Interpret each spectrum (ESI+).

{"Id": "S1", "PrecMz": 281.1010, "Charge": "1+", "data": {"91.054": [1000, "C7H7+"],"281.100": [532, "C12H18NaO6+ (precursor)"],"85.029": [169, "C4H5O2+"],"127.039": [135, "C6H7O3+"],"209.092": 78,"97.028": [74, "C5H5O2+"],"109.028": [62, "C6H5O2+"],"81.034": [58, "C5H5O+"],"99.044": [44, "C5H7O2+"],"137.060": 35,"181.097": 35,"263.091": 27,"105.070": 25,"145.049": 24,"152.045": 19,"127.075": 13,"87.044": 11,"153.053": 10}}
ID: Best ion formula, uncertain: C12H18NaO6+. This ion alone may not settle the call. (p = 0.73). Retention time: 6.0 min.

{"Id": "S2", "PrecMz": 417.1736, "Charge": "1+", "data": {"417.174": [1000, "C17H30NaO10+ (precursor)"],"385.147": [160, "C16H26NaO9+ (loss of CH4O)"],"345.167": 21,"203.053": [21, "C6H12NaO6+"],"399.215": 10,"257.100": [9, "C10H18NaO6+"],"86.097": 9,"101.060": [9, "C5H9O2+"],"327.156": 8,"241.104": [8, "C10H18NaO5+"],"327.106": 8,"299.161": 7,"325.124": 7,"371.221": 6,"144.102": 6,"300.077": 5,"237.110": 5,"357.151": 5}}
ID: Best ion formula, uncertain: C17H30NaO10+. (p = 0.51). Retention time: 6.2 min.

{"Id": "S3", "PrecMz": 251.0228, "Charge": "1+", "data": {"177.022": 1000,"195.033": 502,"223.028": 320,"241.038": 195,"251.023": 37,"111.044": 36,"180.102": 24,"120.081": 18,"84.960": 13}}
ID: Probably not a sample metabolite as such: calcium adduct ion, CaC10H11O5+. (p = 0.95). Retention time: 5.9 min.

{"Id": "S4", "PrecMz": 389.1055, "Charge": "1+", "data": {"389.105": [1000, "C14H22NaO11+ (precursor)"],"183.063": [700, "C7H12NaO4+"],"229.032": [213, "C7H10NaO7+"],"246.134": 116,"327.106": [38, "C13H20NaO8+ (loss of CH2O3)"],"371.093": 33,"343.100": [31, "C13H20NaO9+ (loss of CH2O2)"],"177.023": 30,"329.084": 27,"141.016": 27,"357.079": 23,"228.122": 23,"223.028": 18,"197.079": 17,"255.084": 16,"353.070": 14,"98.097": 14,"143.070": 7}}
ID: C14H22NaO11+; most likely C14H22O11 as [M+Na]+. No structure assigned. (p = 0.81). Retention time: 5.9 min.

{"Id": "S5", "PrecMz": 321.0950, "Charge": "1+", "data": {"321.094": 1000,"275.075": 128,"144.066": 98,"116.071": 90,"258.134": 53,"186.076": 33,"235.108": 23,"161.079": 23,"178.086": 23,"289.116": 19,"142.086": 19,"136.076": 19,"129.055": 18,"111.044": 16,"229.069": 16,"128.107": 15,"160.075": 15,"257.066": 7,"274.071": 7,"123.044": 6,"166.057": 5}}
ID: Composition C14H18NaO7+; not identified further. This ion alone may not settle the call. Retention time: 6.0 min.

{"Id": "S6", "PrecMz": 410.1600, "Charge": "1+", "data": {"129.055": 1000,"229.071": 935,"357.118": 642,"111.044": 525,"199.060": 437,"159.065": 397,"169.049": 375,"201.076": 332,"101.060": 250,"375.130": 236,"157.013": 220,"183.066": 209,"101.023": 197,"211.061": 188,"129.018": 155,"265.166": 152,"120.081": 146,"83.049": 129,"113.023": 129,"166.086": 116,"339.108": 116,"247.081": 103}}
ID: Low-mass fragments fit 120.081 C8H10N+, 113.023 C5H5O3+, 111.044 C6H7O2+, 101.060 C5H9O2+, 101.023 C4H5O3+, 83.049 C5H7O+. No confident formula. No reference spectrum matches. Retention time: 6.0 min.

{"Id": "S7", "PrecMz": 238.1075, "Charge": "1+", "data": {"136.076": [1000, "C8H10NO+"],"178.086": [408, "C10H12NO2+ (loss of C2H4O2)"],"179.070": [199, "C10H11O3+ (loss of C2H5NO)"],"196.097": [180, "C10H14NO3+ (loss of C2H2O)"],"137.060": [84, "C8H9O2+"],"238.107": [43, "C12H16NO4+ (precursor)"],"119.049": 34,"147.044": 29,"91.054": 21,"206.082": 20,"101.060": 17,"164.071": 15}}
ID: [M+H]+ of C12H15NO4; best candidate, uncertain: methyl (2S)-2-acetamido-3-(4-hydroxyphenyl)propanoate, COC(=O)C(Cc1ccc(O)cc1)NC(C)=O. Class: Carboxylic acids and derivatives. (p = 0.64). Retention time: 6.2 min.
Structure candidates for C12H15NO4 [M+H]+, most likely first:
  methyl (2S)-2-acetamido-3-(4-hydroxyphenyl)propanoate, COC(=O)C(Cc1ccc(O)cc1)NC(C)=O: 0.64
  not listed: 0.36

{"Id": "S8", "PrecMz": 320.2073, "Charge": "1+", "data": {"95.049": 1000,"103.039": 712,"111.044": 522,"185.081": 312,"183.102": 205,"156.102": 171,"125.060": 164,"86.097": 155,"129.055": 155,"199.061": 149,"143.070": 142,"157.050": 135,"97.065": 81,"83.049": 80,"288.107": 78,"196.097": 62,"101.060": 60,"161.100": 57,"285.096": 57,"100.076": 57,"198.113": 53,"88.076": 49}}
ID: Low-mass fragments fit 156.102 C8H14NO2+, 143.070 C7H11O3+, 129.055 C6H9O3+, 111.044 C6H7O2+, 103.039 C4H7O3+, 101.060 C5H9O2+, 100.076 C5H10NO+, 97.065 C6H9O+, 95.049 C6H7O+, 86.097 C5H12N+, 83.049 C5H7O+. Often a marker: 86.097 (leucine or isoleucine immonium); isomers are possible. Formula candidates: C15H30NO6+, score 0.42. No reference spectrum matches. Retention time: 6.2 min.

{"Id": "S9", "PrecMz": 281.1504, "Charge": "1+", "data": {"91.054": [1000, "C7H7+"],"209.092": [970, "C10H13N2O3+ (loss of C4H8O)"],"281.150": [927, "C14H21N2O4+ (precursor)"],"181.097": [459, "C9H13N2O2+"],"85.028": [165, "C4H5O2+"],"127.075": [153, "C7H11O2+"],"227.103": [116, "C10H15N2O4+ (loss of C4H6)"],"127.039": [113, "C6H7O3+"],"109.029": [83, "C6H5O2+"],"97.029": [79, "C5H5O2+"],"84.045": [74, "C4H6NO+"],"223.095": 56,"99.044": [52, "C5H7O2+"],"81.034": [52, "C5H5O+"],"105.070": 29,"235.146": 23,"182.079": 20,"137.060": 18,"125.060": 18,"263.092": 16,"152.046": 14,"219.766": 13}}
ID: Best ion formula, uncertain: C14H21N2O4+. (p = 0.51). Retention time: 5.9 min.

{"Id": "S10", "PrecMz": 355.1877, "Charge": "1+", "data": {"355.186": [1000, "C17H27N2O6+ (precursor)"],"211.144": [853, "C11H19N2O2+"],"319.165": [763, "C17H23N2O4+ (loss of 2 H2O)"],"309.181": [642, "C16H25N2O4+ (loss of CH2O2)"],"194.118": [476, "C11H16NO2+"],"130.065": [470, "C9H8N+"],"212.128": [398, "C11H18NO3+"],"190.053": 150,"98.060": [149, "C5H8NO+"],"337.176": [138, "C17H25N2O5+ (loss of H2O)"],"139.087": [131, "C7H11N2O+"],"167.082": [121, "C8H11N2O2+"],"97.028": [107, "C5H5O2+"],"223.144": [101, "C12H19N2O2+"],"221.129": [99, "C12H17N2O2+"],"172.076": [90, "C11H10NO+"],"235.108": [83, "C12H15N2O3+"],"86.097": [76, "C5H12N+"],"320.114": 76,"292.117": [66, "C15H18NO5+ (loss of C2H9NO)"],"166.122": [56, "C10H16NO+"],"176.070": [52, "C10H10NO2+"]}}
ID: C17H27N2O6+; most likely C17H26N2O6 as [M+H]+. No structure assigned. (p = 0.82). Retention time: 6.3 min.
Structure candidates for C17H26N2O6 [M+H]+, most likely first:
  CC(C)CC1C(=O)N2CCCC2C2(O)OC(C(=O)O)(C(C)C)C(=O)N12: 0.27
  not listed: 0.73

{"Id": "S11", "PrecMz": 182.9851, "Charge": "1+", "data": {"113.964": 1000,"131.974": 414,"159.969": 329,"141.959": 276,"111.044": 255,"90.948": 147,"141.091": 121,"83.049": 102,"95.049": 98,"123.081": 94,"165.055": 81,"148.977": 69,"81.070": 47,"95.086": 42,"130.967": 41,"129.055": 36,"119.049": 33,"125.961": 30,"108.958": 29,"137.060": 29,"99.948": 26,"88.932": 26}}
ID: Reads as inorganic or metal-containing ion. (p = 0.80). Retention time: 6.2 min.

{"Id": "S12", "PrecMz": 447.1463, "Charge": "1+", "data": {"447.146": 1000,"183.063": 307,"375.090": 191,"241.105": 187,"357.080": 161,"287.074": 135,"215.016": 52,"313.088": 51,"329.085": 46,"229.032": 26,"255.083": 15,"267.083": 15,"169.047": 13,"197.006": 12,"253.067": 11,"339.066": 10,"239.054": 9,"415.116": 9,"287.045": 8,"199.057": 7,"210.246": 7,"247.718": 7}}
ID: Formula candidates: C17H28NaO12+, score 0.10. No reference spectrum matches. Retention time: 6.0 min.

{"Id": "S13", "PrecMz": 439.1900, "Charge": "1+", "data": {"242.102": [1000, "C11H16NO5+"],"81.034": [768, "C5H5O+"],"196.097": [623, "C10H14NO3+"],"229.071": [344, "C10H13O6+"],"112.112": [239, "C7H14N+"],"404.156": [215, "C17H26NO10+ (loss of H2O + NH3)"],"97.029": [166, "C5H5O2+"],"247.081": [153, "C10H15O7+"],"109.028": [112, "C6H5O2+"],"386.145": [108, "C17H24NO9+ (loss of 2 H2O + NH3)"],"99.044": [96, "C5H7O2+"],"127.039": [92, "C6H7O3+"],"158.118": [91, "C8H16NO2+"],"103.039": [84, "C4H7O3+"],"224.092": [82, "C11H14NO4+"],"422.165": [65, "C17H28NO11+ (loss of NH3)"],"340.139": [53, "C16H22NO7+ (loss of CH9NO4)"],"358.151": [52, "C16H24NO8+ (loss of CH7NO3)"],"312.143": [49, "C15H22NO6+"],"85.029": [47, "C4H5O2+"],"213.124": [45, "C10H17N2O3+"],"211.061": [43, "C10H11O5+"]}}
ID: C17H31N2O11+; most likely C17H27NO11 as [M+NH4]+. No structure assigned. (p = 0.71). Retention time: 6.0 min.

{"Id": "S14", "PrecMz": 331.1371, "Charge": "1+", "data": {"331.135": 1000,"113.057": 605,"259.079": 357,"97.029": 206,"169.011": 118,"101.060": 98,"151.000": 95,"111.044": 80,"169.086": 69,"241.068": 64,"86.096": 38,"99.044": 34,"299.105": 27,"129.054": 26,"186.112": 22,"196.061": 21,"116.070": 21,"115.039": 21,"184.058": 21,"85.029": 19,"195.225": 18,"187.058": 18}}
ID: Low-mass fragments fit 97.029 C5H5O2+, 86.096 C5H12N+. Formula candidates: C13H24NaO8+, score 0.10. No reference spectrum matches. Retention time: 6.2 min.

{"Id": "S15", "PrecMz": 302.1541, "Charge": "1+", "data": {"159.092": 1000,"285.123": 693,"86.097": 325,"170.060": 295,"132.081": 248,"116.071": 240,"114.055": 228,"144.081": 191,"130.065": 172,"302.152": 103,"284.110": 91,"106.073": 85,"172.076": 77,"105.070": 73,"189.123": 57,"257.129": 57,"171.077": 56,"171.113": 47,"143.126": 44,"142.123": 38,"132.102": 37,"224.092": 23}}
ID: Low-mass fragments fit 144.081 C10H10N+, 132.081 C9H10N+, 130.065 C9H8N+, 116.071 C5H10NO2+, 114.055 C5H8NO2+, 105.070 C8H9+, 86.097 C5H12N+. Often a marker: 130.065 (indole methylene), 86.097 (leucine or isoleucine immonium); isomers are possible. No confident formula. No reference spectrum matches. Retention time: 6.3 min.

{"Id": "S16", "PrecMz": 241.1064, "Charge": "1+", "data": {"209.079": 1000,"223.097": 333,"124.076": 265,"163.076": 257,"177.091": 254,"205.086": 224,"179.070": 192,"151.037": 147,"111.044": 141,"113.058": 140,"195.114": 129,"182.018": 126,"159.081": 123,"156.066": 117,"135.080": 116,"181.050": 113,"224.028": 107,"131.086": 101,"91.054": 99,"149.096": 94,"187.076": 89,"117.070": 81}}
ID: Best ion formula, uncertain: C12H17O5+. This scan alone may not settle the call. Retention time: 6.2 min.

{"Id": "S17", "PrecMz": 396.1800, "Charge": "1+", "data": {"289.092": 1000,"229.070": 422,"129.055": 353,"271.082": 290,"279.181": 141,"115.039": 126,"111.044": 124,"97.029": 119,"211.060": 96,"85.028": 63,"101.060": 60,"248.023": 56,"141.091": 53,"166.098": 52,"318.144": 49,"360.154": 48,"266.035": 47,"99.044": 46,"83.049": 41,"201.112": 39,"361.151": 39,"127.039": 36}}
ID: Low-mass fragments fit 115.039 C5H7O3+, 111.044 C6H7O2+, 101.060 C5H9O2+, 97.029 C5H5O2+, 85.028 C4H5O2+. Formula candidates: C16H31NO8P+, score 0.10. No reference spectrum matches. Retention time: 6.0 min.

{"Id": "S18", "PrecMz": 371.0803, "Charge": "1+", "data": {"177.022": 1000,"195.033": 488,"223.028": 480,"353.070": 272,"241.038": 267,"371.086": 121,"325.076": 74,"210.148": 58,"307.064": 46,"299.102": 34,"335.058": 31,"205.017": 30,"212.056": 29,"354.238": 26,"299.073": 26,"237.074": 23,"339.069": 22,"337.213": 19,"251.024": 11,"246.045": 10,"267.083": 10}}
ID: Precursor loses H2O to 353.070. Formula candidates: C17H15N4O4S+, score 0.36. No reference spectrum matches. Retention time: 5.9 min.

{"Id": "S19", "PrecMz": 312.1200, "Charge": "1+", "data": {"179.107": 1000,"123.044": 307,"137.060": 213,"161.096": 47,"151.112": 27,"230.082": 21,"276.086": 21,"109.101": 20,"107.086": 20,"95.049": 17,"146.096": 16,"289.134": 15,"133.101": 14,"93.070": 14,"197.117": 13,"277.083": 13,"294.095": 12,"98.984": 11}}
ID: Low-mass fragments fit 123.044 C7H7O2+. Formula candidates: C16H19NNaO4+, score 0.25; C13H18N3O6+, score 0.19; C11H23NO7P+, score 0.14. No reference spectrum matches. Retention time: 6.1 min.

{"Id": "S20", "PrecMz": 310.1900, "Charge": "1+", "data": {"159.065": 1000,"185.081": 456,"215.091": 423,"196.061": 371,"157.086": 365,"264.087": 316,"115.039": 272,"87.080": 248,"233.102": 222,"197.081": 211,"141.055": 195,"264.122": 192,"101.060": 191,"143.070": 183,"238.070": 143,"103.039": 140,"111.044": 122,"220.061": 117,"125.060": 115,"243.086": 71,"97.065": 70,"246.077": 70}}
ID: Low-mass fragments fit 103.039 C4H7O3+, 101.060 C5H9O2+. No confident formula. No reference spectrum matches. Retention time: 6.1 min.

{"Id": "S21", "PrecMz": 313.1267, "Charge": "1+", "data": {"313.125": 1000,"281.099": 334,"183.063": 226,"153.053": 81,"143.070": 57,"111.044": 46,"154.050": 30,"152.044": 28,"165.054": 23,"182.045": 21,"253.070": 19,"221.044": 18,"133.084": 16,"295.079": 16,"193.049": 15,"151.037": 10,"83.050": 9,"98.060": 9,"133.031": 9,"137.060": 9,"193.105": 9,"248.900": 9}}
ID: Low-mass fragments fit 154.050 C7H8NO3+, 143.070 C7H11O3+, 111.044 C6H7O2+. Formula candidates: C13H22NaO7+, score 0.09. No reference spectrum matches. Retention time: 5.9 min.

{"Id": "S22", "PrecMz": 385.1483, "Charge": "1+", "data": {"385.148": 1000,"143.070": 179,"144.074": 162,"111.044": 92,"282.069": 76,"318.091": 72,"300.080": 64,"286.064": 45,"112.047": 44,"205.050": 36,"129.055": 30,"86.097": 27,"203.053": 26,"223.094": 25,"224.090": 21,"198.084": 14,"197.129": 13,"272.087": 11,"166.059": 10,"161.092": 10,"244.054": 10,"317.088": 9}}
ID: Precursor loses C6H10O5 to 223.094. Low-mass fragments fit 161.092 C6H13N2O3+, 143.070 C7H11O3+, 86.097 C5H12N+. No confident formula. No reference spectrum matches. Retention time: 6.1 min.

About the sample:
Sample origin: Serratia plymuthica
MS platform: Q-Exactive
Preparation in this study: Extracts from PDA agar plates; untargeted LC-MS/MS on a Q-Exactive.
Treatment: monoculture
Medium: PDA agar
Data set: Fusarium - Serratia Interaction
